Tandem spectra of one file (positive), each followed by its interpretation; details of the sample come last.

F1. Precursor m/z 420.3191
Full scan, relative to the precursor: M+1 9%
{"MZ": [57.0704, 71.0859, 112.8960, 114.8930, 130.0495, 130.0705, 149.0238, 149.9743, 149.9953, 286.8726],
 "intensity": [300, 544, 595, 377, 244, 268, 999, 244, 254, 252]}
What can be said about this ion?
Ion formula C26H43O4+; adduct and structure open. What was isolated is the M+1 isotope of that ion. tR 704 s. CE 35.

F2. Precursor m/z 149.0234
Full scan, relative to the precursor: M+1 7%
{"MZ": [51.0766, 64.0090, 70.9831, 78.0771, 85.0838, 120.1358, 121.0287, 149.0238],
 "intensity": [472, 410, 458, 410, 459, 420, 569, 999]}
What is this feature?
Neutral losses: CO to 121.0287. Ion formula probably C8H5O3+. Some main peaks are unassigned, so the spectrum may be mixed. tR 681 s. CE 35.

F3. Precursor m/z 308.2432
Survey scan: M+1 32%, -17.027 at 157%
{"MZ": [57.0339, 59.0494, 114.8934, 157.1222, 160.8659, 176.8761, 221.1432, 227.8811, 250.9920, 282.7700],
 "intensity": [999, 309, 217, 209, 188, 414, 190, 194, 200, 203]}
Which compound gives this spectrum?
Ion formula probably C15H34NO5+. Another ion of the same compound would help confirm this. Some main peaks are unassigned, so the spectrum may be mixed. tR 663 s. CE 35.

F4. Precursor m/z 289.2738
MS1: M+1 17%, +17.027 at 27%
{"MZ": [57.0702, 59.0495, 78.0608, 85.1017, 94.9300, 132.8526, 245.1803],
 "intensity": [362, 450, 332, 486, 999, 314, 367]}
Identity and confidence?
Assigned ions: 85.1017 C6H13+, 59.0495 C3H7O+. Likely formula C17H36O3 ([M+H]+, ion C17H37O3+). Some main peaks are unassigned, so the spectrum may be mixed. tR 697 s. CE 35.

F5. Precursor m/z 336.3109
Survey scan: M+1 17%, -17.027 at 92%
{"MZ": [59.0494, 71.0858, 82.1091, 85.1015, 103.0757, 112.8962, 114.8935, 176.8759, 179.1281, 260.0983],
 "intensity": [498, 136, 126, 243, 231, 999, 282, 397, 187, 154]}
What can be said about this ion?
Assigned ions: 85.1015 C6H13+, 59.0494 C3H7O+. Ion formula probably C18H42NO4+. Some main peaks are unassigned, so the spectrum may be mixed. tR 684 s. CE 35.

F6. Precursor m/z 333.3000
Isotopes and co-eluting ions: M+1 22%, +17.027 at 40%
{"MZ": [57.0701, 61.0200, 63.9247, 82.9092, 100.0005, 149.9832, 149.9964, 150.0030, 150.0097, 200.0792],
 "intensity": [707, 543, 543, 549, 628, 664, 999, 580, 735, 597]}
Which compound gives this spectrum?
Ion formula probably C19H41O4+. A better scan would help confirm this. Some main peaks are unassigned, so the spectrum may be mixed. tR 685 s. CE 35.

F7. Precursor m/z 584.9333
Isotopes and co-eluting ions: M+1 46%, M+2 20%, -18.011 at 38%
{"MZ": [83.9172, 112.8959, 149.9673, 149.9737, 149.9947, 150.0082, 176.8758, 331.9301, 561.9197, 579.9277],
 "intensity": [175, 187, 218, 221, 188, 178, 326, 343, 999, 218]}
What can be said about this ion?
Likely inorganic or metal-containing ion. tR 683 s. CE 35.

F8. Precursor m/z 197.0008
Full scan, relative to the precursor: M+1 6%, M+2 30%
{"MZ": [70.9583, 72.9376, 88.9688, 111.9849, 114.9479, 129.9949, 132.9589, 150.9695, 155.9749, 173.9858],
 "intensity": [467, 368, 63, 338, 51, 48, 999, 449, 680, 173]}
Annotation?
Likely inorganic or metal-containing ion. tR 680 s. CE 35.

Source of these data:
Organism: Vibrio cholerae
Mass spectrometer: Thermo Fusion Orbitrap
Strain: N16961 background
Material: bacterial cells
Method: hilic pos
Run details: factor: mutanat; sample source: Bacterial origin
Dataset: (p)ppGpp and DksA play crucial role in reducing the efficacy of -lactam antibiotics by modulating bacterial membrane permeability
